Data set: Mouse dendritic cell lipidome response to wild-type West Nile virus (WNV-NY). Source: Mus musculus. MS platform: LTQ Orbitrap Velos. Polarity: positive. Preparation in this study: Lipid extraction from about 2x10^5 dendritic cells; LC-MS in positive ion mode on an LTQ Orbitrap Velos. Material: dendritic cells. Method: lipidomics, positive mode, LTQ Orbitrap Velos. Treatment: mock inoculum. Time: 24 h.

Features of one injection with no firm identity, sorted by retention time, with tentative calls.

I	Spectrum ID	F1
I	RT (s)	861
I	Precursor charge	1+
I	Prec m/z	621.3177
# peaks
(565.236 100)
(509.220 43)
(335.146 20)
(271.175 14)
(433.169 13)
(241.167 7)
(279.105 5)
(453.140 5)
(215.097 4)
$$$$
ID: The ion is C33H51O7P2+. This scan alone may not settle the call.

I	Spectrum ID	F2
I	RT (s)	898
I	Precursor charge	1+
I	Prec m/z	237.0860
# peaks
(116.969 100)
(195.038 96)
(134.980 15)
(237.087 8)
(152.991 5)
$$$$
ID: Likely calcium adduct ion: CaC8H21O3S+. Confidence 0.93.

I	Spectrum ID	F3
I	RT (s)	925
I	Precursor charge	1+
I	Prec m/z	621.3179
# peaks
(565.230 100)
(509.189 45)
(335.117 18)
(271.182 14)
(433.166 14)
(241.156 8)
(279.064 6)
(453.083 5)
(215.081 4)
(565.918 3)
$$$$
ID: The ion is C33H51O7P2+. This scan alone may not settle the call.
